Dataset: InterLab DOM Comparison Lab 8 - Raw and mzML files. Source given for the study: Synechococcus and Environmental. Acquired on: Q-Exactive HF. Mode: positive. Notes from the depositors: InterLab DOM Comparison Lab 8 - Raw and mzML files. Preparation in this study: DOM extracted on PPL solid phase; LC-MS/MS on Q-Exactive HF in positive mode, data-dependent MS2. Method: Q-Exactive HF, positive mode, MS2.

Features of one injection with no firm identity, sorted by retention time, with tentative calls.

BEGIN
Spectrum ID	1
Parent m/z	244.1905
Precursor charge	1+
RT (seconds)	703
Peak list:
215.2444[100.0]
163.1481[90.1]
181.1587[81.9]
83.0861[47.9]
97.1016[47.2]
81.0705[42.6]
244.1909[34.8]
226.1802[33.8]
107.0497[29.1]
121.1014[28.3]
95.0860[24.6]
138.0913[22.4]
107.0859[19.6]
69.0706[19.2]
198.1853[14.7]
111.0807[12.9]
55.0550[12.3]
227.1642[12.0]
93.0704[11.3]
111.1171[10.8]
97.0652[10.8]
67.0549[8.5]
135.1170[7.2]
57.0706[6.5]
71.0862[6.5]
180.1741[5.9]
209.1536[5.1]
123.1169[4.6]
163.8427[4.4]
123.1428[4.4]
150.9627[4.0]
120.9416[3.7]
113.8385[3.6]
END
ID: The ion is C13H26NO3+.
Peaks:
- m/z 55.0550 C4H7+
- m/z 57.0706 C4H9+
- m/z 67.0549 C5H7+
- m/z 69.0706 C5H9+
- m/z 71.0862 C5H11+
- m/z 81.0705 C6H9+
- m/z 83.0861 C6H11+
- m/z 93.0704 C7H9+
- m/z 95.0860 C7H11+
- m/z 97.0652 C6H9O+
- m/z 97.1016 C7H13+
- m/z 107.0497 C7H7O+
- m/z 107.0859 C8H11+
- m/z 111.0807 C7H11O+
- m/z 111.1171 C8H15+
- m/z 121.1014 C9H13+
- m/z 123.1169 C9H15+
- m/z 135.1170 C10H15+
- m/z 163.1481 C12H19+
- m/z 180.1741 C12H22N+
- m/z 181.1587 C12H21O+
- m/z 198.1853 C12H24NO+
- m/z 209.1536 C13H21O2+
- m/z 226.1802 C13H24NO2+
- m/z 227.1642 C13H23O3+
- m/z 244.1909 precursor

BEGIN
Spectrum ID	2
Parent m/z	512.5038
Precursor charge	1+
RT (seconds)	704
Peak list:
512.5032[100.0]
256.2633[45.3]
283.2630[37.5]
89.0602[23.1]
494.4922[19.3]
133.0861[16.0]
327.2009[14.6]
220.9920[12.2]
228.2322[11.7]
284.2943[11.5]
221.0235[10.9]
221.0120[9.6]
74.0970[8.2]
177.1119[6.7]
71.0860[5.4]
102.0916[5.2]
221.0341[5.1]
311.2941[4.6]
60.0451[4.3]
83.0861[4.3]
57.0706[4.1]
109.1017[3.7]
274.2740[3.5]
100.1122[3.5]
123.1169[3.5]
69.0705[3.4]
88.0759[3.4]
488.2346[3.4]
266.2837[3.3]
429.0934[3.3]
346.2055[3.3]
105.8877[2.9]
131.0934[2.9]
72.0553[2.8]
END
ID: Best ion formula, uncertain: C32H66NO3+. Possibly formed in the source.
Peaks:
- m/z 57.0706 C4H9+
- m/z 60.0451 C2H6NO+
- m/z 69.0705 C5H9+
- m/z 71.0860 C5H11+
- m/z 74.0970 C4H12N+
- m/z 83.0861 C6H11+
- m/z 88.0759 C4H10NO+
- m/z 100.1122 C6H14N+
- m/z 102.0916 C5H12NO+
- m/z 109.1017 C8H13+
- m/z 123.1169 C9H15+
- m/z 228.2322 C14H30NO+
- m/z 256.2633 C16H34NO+
- m/z 274.2740 C16H36NO2+
- m/z 283.2630 C18H35O2+
- m/z 512.5032 precursor

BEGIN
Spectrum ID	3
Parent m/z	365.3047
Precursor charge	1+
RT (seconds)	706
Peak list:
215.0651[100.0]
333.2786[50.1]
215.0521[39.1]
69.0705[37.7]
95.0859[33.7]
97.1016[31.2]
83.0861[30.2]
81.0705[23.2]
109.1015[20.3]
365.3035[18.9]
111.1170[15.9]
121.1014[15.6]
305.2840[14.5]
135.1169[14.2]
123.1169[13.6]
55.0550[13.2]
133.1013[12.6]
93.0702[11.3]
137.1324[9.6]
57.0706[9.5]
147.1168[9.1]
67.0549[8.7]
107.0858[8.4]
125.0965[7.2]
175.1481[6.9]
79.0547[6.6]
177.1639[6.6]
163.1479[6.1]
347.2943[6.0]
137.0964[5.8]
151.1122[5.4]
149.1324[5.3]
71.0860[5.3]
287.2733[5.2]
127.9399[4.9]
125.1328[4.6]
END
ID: The ion is C23H41O3+.
Peaks:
- m/z 55.0550 C4H7+
- m/z 57.0706 C4H9+
- m/z 67.0549 C5H7+
- m/z 69.0705 C5H9+
- m/z 71.0860 C5H11+
- m/z 79.0547 C6H7+
- m/z 81.0705 C6H9+
- m/z 83.0861 C6H11+
- m/z 93.0702 C7H9+
- m/z 95.0859 C7H11+
- m/z 97.1016 C7H13+
- m/z 107.0858 C8H11+
- m/z 109.1015 C8H13+
- m/z 111.1170 C8H15+
- m/z 121.1014 C9H13+
- m/z 123.1169 C9H15+
- m/z 125.0965 C8H13O+
- m/z 125.1328 C9H17+
- m/z 133.1013 C10H13+
- m/z 135.1169 C10H15+
- m/z 137.0964 C9H13O+
- m/z 137.1324 C10H17+
- m/z 147.1168 C11H15+
- m/z 149.1324 C11H17+
- m/z 151.1122 C10H15O+
- m/z 163.1479 C12H19+
- m/z 175.1481 C13H19+
- m/z 177.1639 C13H21+
- m/z 287.2733 C21H35+
- m/z 305.2840 C21H37O+
- m/z 333.2786 C22H37O2+
- m/z 347.2943 C23H39O2+
- m/z 365.3035 precursor
